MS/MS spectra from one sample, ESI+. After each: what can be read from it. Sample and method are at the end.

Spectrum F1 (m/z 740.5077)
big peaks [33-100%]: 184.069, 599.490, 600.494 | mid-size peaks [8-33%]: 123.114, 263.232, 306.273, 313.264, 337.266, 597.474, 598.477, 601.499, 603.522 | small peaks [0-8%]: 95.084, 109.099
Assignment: Best ion formula, uncertain: C38H70N5O9+. The call may need more than this one scan. Confidence 0.58. RT 11.6 min.
Annotated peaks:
  95.084 C7H11+
  263.232 C13H31N2O3+
  306.273 C15H36N3O3+
  313.264 C21H33N2+
  337.266 C16H37N2O5+
  603.522 C36H67N4O3+ (loss of C2H3NO6)

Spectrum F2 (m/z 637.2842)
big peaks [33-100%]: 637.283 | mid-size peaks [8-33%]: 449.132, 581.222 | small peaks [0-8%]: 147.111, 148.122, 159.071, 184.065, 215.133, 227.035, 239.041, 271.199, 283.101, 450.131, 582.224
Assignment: Losses from the precursor: C4H8 to 581.222. Small ions: 147.111 C6H15N2O2+. Formula: undetermined. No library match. RT 10.6 min.

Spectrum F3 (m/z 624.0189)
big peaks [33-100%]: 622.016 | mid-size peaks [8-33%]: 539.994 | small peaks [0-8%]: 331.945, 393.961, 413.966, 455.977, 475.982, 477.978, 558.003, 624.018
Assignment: Reads as inorganic or metal-containing ion. Confidence 0.80. RT 9.8 min.

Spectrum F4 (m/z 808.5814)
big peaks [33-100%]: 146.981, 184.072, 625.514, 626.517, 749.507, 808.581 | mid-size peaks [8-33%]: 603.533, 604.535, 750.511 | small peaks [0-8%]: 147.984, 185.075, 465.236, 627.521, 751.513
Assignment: Composition C46H83NO8P+; not identified further. A better scan would help confirm this. Confidence 0.91. RT 9.3 min.
Annotated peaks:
  465.236 C25H38O6P+
  603.533 C39H71O4+
  749.507 C43H74O8P+ (loss of C3H9N)
  808.581 C46H83NO8P+ precursor

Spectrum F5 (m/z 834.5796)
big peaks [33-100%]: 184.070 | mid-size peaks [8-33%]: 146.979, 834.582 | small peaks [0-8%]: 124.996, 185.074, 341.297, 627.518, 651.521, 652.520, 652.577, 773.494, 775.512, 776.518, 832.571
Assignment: Best ion formula, uncertain: C44H85NO11P+. RT 10.1 min.

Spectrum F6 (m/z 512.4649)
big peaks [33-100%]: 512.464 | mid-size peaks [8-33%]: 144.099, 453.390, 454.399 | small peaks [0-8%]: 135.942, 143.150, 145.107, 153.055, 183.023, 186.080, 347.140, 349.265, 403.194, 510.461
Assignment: Best ion formula, uncertain: C31H62NO4+. RT 11.1 min.

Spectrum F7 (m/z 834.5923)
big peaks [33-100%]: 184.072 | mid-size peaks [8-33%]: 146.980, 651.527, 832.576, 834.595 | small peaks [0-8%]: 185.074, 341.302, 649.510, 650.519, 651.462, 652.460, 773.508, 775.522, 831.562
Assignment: C48H85NO8P+; most likely C48H84NO8P as [M+H]+. No structure assigned. Confidence 0.71. RT 9.1 min.
Annotated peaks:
  341.302 C21H41O3+
  650.519 C39H73NO4P+ (loss of C9H12O4)
  775.522 C45H76O8P+ (loss of C3H9N)
  834.595 C48H85NO8P+ precursor

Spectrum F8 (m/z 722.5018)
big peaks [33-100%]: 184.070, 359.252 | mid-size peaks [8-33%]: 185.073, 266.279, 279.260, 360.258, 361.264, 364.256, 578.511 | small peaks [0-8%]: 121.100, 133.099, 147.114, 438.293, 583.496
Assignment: Best ion formula, uncertain: C41H73NO7P+. A better scan would help confirm this. RT 12.0 min.

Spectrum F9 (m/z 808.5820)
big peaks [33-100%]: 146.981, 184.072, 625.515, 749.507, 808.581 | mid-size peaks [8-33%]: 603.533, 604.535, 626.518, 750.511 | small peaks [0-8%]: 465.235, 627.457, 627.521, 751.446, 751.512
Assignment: Composition C44H84NNaO8P+; not identified further. Class: Glycerophospholipids. Confidence 0.95. RT 9.4 min.
Annotated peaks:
  146.981 C2H5NaO4P+
  465.235 C23H39NaO6P+
  749.507 C41H75NaO8P+ (loss of C3H9N)
  808.581 C44H84NNaO8P+ precursor

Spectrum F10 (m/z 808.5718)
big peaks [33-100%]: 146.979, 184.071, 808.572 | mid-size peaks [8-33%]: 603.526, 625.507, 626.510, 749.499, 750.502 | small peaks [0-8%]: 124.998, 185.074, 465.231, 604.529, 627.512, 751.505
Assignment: Best ion formula, uncertain: C44H84NNaO8P+. This ion alone may not settle the call. Confidence 0.71. RT 10.7 min.
Annotated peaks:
  749.499 C41H75NaO8P+ (loss of C3H9N)
  808.572 C44H84NNaO8P+ precursor

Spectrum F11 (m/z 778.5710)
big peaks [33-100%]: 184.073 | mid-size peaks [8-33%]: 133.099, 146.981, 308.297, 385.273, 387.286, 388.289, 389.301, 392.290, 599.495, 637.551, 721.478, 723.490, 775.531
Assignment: Best ion formula, uncertain: C45H81NO7P+. Confidence 0.76. RT 8.9 min.
Annotated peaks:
  133.099 C10H13+
  385.273 C25H37O3+
  387.286 C25H39O3+
  389.301 C25H41O3+
  637.551 C43H73O3+ (loss of C2H8NO4P)

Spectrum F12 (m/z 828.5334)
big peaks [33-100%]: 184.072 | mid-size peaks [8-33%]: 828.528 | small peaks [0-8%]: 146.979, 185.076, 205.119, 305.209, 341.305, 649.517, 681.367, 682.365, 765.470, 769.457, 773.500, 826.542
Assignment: C44H79NO11P+; most likely C44H78NO11P as [M+H]+. No structure assigned. Confidence 0.76. RT 9.3 min.
Annotated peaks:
  205.119 C13H17O2+
  305.209 C19H29O3+
  341.305 C21H41O3+
  765.470 C42H70O10P+ (loss of C2H9NO)
  769.457 C41H70O11P+ (loss of C3H9N)
  828.528 C44H79NO11P+ precursor
Chance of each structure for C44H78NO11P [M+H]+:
  0.30 CCCCCC=CCC1C(=CC2OC2CCCC(=O)OC(COC(=O)CCCCCCCCCCCCCCC)COP(=O)([O-])OCC[N+](C)(C)C)C(=O)CC1O
  0.04 CCC=CCC(O)C=CC1C2CC(OO2)C1CC=CCCCC(=O)OC(COC(=O)CCCCCCCCCCCCCCC)COP(=O)([O-])OCC[N+](C)(C)C
  0.66 something else

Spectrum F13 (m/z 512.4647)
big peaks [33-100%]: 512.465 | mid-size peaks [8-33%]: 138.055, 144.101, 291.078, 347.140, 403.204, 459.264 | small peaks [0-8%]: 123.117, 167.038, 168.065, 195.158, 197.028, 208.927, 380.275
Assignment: Small ions: 123.117 C9H15+. Formula: undetermined. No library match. RT 11.1 min.

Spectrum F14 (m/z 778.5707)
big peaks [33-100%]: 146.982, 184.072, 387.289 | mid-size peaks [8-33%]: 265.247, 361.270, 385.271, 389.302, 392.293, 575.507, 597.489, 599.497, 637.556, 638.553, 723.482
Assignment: Best ion formula, uncertain: C45H81NO7P+. Confidence 0.76. RT 9.0 min.
Annotated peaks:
  361.270 C23H37O3+
  387.289 C25H39O3+
  389.302 C25H41O3+
  597.489 C39H65O4+ (loss of C6H16NO3P)
  637.556 C43H73O3+ (loss of C2H8NO4P)

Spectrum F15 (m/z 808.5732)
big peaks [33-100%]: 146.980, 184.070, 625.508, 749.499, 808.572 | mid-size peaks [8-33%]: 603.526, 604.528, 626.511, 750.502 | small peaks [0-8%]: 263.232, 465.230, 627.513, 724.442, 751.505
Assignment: Best ion formula, uncertain: C42H83NO11P+. A better scan would help confirm this. Confidence 0.63. RT 10.2 min.
Annotated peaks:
  749.499 C39H74O11P+ (loss of C3H9N)
  808.572 C42H83NO11P+ precursor
Chance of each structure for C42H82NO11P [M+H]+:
  0.24 CCCCCCCCCCCCCCCC(=O)OCC(COP(=O)([O-])OCC[N+](C)(C)C)OC(=O)CCCCCCCC1OOC(CCCCCCCC)O1
  0.76 something else

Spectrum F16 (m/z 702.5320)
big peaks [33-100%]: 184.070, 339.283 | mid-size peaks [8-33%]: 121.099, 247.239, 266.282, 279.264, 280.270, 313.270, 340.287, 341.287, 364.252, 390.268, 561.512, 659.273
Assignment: Losses from the precursor: C2H8NO4P to 561.512. Formula: undetermined. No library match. RT 9.9 min.

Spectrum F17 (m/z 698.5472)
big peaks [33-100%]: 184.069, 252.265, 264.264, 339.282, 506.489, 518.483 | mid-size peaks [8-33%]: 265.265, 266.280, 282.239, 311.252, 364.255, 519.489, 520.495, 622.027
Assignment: Best ion formula, uncertain: C40H76NO8+. A better scan would help confirm this. Some main peaks are unassigned, so the spectrum may be mixed. RT 11.1 min.

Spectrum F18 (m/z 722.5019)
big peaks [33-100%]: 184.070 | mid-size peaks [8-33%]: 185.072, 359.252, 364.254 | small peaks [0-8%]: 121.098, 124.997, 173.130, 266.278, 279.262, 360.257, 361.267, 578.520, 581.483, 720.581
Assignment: Best ion formula, uncertain: C41H73NO7P+. A better scan would help confirm this. Confidence 0.65. RT 11.9 min.

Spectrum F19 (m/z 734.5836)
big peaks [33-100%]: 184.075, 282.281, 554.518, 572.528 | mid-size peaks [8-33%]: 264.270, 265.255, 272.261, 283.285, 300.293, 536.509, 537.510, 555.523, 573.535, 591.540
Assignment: Losses from the precursor: C6H10O5 to 572.528, C6H12O6 to 554.518. Formula: undetermined. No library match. RT 10.5 min.

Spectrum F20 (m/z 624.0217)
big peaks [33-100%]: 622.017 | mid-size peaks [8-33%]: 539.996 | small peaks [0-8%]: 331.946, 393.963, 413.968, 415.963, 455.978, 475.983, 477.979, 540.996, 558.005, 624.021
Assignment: Reads as inorganic or metal-containing ion. A better scan would help confirm this. Confidence 0.77. RT 11.6 min.

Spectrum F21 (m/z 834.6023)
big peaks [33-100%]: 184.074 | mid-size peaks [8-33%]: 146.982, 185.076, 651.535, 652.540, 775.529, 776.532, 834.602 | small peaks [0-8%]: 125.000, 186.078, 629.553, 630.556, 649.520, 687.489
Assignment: Likely the lipid PC 40:6 (C48H84NO8P, [M+H]+). A better scan would help confirm this. Confidence 0.85. RT 11.2 min.
Annotated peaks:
  146.982 C4H4O4P+
  775.529 C45H76O8P+ (loss of C3H9N)
  834.602 C48H85NO8P+ precursor

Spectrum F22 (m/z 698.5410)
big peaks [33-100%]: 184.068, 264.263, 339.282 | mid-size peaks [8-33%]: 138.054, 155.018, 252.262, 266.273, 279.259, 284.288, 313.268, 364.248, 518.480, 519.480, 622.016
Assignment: Formula: undetermined. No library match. RT 11.1 min.

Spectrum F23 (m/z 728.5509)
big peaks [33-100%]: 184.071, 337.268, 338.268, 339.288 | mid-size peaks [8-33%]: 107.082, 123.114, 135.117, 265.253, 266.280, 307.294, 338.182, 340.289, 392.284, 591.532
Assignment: Best ion formula, uncertain: C41H79NO7P+. Confidence 0.72. RT 9.9 min.
Annotated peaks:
  135.117 C10H15+
  265.253 C18H33O+
  339.288 C21H39O3+
  591.532 C38H71O4+ (loss of C3H8NO3P)

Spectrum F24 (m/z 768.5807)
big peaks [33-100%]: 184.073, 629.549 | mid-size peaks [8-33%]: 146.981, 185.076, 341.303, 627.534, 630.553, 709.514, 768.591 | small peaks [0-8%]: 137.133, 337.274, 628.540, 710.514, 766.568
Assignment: Formula: undetermined. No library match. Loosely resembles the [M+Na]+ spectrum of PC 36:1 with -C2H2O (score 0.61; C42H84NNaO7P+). RT 11.3 min.

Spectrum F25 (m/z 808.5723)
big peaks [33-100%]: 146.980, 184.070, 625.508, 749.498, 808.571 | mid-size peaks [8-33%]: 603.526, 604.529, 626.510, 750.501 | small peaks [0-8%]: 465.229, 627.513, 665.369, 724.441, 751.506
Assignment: Best ion formula, uncertain: C42H83NO11P+. A better scan would help confirm this. Confidence 0.71. RT 10.2 min.
Annotated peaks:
  749.498 C39H74O11P+ (loss of C3H9N)
  808.571 C42H83NO11P+ precursor
Chance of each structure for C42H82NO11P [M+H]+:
  0.28 CCCCCCCCCCCCCCCC(=O)OCC(COP(=O)([O-])OCC[N+](C)(C)C)OC(=O)CCCCCCCC1OOC(CCCCCCCC)O1
  0.72 something else

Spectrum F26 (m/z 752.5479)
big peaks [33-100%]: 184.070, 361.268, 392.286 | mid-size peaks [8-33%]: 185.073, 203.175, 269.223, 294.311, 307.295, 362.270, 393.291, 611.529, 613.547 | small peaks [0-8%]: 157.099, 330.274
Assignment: Losses from the precursor: C2H8NO4P to 611.529. Formula candidates: C41H80NNaO7P+ (score 0.09, explains 96%). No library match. RT 10.7 min.

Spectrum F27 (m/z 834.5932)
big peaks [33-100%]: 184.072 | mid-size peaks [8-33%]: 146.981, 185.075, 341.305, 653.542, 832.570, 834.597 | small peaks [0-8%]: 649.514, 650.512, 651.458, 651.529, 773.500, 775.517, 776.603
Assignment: Likely the lipid PC 40:6 (C48H84NO8P, [M+H]+). Confidence 0.84. RT 9.0 min.
Annotated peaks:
  341.305 C21H41O3+
  775.517 C45H76O8P+ (loss of C3H9N)
  834.597 C48H85NO8P+ precursor

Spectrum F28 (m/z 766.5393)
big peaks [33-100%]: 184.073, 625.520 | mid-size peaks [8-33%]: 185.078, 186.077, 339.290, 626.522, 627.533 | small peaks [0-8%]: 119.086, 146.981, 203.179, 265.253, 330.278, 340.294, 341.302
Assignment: Best ion formula, uncertain: C43H77NO8P+. A better scan would help confirm this. Confidence 0.79. RT 12.2 min.
Annotated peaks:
  265.253 C18H33O+
  341.302 C21H41O3+
  625.520 C41H69O4+ (loss of C2H8NO4P)
  626.522 C37H73NO4P+ (loss of C6H4O4)
  627.533 C41H71O4+ (loss of C2H6NO4P)

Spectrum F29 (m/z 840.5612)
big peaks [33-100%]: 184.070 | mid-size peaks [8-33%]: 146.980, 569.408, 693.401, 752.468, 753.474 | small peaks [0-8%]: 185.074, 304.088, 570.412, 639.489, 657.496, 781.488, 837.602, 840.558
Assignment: Best ion formula, uncertain: C44H84NNaO10P+. This ion alone may not settle the call. Confidence 0.85. RT 11.0 min.
Annotated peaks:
  781.488 C41H75NaO10P+ (loss of C3H9N)
  840.558 C44H84NNaO10P+ precursor

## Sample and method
Species: Homo sapiens
Instrument: maXis
Sample: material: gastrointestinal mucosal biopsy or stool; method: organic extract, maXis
Title: Human dataset
